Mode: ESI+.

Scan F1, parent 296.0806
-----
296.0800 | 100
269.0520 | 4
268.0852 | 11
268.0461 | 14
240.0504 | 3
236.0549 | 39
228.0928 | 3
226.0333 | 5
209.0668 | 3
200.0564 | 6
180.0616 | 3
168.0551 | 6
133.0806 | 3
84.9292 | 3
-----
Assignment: Losses from the precursor: CO to 268.0852. By mass alone: 168.0551 C10H6N3+. Observed at 2.1 min.

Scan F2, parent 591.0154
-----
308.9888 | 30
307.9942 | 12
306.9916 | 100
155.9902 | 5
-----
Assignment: Ranked ion formulas (unconfirmed): C22H17NaO16P+ (score 0.31, explains 100%). Observed at 2.8 min.

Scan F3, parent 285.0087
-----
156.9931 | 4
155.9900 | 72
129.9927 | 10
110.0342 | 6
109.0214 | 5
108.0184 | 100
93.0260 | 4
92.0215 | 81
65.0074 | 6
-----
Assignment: Unassigned. Observed at 2.8 min.

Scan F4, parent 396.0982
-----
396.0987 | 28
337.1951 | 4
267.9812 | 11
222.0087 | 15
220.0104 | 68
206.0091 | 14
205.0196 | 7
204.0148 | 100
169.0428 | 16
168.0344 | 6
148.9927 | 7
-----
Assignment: No annotation. Observed at 3.7 min.

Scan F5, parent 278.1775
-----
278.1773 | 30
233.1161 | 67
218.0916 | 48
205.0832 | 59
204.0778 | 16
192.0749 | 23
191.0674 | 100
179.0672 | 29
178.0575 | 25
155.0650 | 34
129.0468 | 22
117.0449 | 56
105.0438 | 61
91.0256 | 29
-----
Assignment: Unassigned. Observed at 4.4 min.

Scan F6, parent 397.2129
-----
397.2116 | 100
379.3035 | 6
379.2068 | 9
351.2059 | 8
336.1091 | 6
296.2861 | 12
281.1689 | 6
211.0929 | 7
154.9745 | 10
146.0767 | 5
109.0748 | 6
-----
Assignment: Tentative composition C23H29N2O4+. Observed at 5.0 min.

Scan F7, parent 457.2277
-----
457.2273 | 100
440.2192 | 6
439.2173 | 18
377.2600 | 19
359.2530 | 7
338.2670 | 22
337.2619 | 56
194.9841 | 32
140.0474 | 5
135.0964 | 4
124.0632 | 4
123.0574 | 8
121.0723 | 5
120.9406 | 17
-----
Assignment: Losses from the precursor: H2O to 439.2173, HPO3 to 377.2600. Observed at 5.1 min.

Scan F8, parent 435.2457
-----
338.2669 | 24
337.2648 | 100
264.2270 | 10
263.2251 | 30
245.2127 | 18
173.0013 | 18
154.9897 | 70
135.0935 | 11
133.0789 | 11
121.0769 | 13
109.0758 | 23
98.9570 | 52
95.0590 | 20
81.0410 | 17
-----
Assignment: By mass alone: 109.0758 C6H9N2+. Observed at 5.1 min.

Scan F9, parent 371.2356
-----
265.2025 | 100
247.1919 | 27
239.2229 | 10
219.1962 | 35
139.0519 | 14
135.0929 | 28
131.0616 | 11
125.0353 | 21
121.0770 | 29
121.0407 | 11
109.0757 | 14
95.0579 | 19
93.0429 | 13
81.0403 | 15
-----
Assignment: By mass alone: 109.0757 C6H9N2+. Observed at 5.2 min.

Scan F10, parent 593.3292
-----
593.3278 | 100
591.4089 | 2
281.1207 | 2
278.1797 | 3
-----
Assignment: Tentative composition C40H41N4O+. Observed at 5.5 min.

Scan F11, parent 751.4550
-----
717.4454 | 8
716.4379 | 44
715.4311 | 50
635.4611 | 13
619.4670 | 10
618.4642 | 43
617.4556 | 100 C34H66O7P+
596.4747 | 10 C37H65NaO4+•
595.4768 | 17
532.4116 | 7
437.1982 | 9
336.1128 | 8
184.0554 | 7
120.9412 | 15
-----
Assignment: Tentative composition C39H69NaO10P+. This ion alone may not settle the call. Estimated probability 0.72. Observed at 6.0 min.

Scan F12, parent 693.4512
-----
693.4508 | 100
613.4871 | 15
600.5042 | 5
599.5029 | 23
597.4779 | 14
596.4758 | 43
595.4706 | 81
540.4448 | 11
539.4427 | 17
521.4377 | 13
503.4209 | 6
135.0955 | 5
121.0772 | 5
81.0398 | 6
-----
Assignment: Tentative composition C39H66O8P+. This scan alone may not settle the call. Observed at 6.0 min.

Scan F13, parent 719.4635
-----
719.4637 | 38 precursor
717.4452 | 10
623.4962 | 17
622.4886 | 45
621.4849 | 100 C39H66NaO4+
601.5120 | 14
600.5096 | 30
599.5005 | 63 C37H68NaO4+
576.5005 | 8
575.5035 | 18
439.2188 | 6
263.2234 | 9
120.9420 | 19
95.0589 | 6
-----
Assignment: Tentative composition C39H69NaO8P+. Estimated probability 0.51. Observed at 6.5 min.

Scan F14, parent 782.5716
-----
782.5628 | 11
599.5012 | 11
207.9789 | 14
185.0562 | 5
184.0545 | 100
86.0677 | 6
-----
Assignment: Tentative composition C44H81NO8P+. This ion alone may not settle the call. Some main peaks are unassigned, so the spectrum may be mixed. Observed at 6.6 min.

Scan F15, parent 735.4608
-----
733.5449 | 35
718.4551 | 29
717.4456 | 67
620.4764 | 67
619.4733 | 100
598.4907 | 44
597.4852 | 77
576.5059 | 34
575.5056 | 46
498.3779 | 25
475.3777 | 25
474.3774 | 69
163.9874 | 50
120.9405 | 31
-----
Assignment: Tentative composition C39H69NaO9P+. This scan alone may not settle the call. Observed at 7.0 min.

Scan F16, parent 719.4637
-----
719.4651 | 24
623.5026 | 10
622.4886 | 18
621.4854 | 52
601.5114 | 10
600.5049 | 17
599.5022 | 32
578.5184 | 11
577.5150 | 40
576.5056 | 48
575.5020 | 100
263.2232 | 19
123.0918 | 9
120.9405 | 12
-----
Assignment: Tentative composition C39H69NaO8P+. This scan alone may not settle the call. Observed at 7.1 min.

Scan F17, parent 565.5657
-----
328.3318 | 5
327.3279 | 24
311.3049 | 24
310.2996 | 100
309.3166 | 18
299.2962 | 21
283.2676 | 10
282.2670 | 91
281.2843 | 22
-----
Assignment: Ranked ion formulas (unconfirmed): C36H73N2O2+ (score 0.16, explains 59%). Observed at 7.3 min.

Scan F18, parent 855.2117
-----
855.2100 | 100 precursor
853.5947 | 2
851.5374 | 2
741.4354 | 2
575.5101 | 2
431.0981 | 2 C21H19O10+
360.0138 | 2
357.0627 | 4 C9H18NaO13+
356.0616 | 4
355.0610 | 3
301.0466 | 2 C17H10NaO4+
161.0741 | 2
149.0230 | 2 C8H5O3+
73.0160 | 2
-----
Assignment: Tentative composition C42H40NaO18+. Estimated probability 0.84. Observed at 7.7 min.

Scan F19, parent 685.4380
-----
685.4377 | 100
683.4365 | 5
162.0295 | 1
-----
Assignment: The ion is C42H63NaO4P+. This ion alone may not settle the call. Observed at 8.5 min.

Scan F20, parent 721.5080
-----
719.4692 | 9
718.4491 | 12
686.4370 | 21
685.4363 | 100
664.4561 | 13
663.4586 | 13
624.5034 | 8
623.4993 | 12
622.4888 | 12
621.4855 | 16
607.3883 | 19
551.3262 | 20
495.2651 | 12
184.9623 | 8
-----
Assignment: Tentative composition C44H70N2O4P+. This ion alone may not settle the call. Some main peaks are unassigned, so the spectrum may be mixed. Observed at 8.6 min.

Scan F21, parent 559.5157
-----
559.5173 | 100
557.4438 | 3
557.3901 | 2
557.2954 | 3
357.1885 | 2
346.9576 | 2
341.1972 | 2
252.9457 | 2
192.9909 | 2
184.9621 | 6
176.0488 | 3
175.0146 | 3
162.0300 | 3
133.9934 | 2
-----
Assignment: Reads as inorganic or metal-containing ion. This scan alone may not settle the call. Estimated probability 0.78. Observed at 8.6 min.

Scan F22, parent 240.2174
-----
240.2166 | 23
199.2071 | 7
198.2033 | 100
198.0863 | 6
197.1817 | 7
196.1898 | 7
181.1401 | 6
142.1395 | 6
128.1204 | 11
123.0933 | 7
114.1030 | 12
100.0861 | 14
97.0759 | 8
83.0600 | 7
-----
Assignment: By mass alone: 100.0861 C4H10N3+, 97.0759 C5H9N2+, 83.0600 C4H7N2+. Observed at 9.2 min.

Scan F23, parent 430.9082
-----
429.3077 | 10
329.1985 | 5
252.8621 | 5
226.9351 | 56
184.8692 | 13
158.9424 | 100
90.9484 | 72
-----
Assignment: Reads as inorganic or metal-containing ion. Estimated probability 0.80. Observed at 9.3 min.

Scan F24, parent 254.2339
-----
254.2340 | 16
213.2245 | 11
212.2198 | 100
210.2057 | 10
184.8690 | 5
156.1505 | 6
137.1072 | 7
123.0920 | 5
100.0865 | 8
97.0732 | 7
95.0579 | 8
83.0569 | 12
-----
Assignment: By mass alone: 137.1072 C8H13N2+, 123.0920 C7H11N2+, 100.0865 C4H10N3+. Observed at 9.3 min.

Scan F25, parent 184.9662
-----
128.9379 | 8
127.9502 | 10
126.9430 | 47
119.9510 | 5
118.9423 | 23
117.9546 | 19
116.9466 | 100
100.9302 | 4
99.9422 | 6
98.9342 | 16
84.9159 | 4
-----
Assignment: Reads as inorganic or metal-containing ion. Estimated probability 0.80. Observed at 9.4 min.

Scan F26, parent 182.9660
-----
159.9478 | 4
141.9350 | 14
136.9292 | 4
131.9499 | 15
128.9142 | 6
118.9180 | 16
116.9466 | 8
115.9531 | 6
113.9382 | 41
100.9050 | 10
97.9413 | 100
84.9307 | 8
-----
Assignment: Reads as inorganic or metal-containing ion. Estimated probability 0.80. Observed at 9.7 min.

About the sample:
MS platform: impact HD
Study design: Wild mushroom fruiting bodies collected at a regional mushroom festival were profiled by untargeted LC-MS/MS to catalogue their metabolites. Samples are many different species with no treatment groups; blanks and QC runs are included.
Run details: run type: pooled QC
Data set: Mount Pisgah Mushrooms 2019 Samples
Keywords: Mushrooms, Mount Pisgah
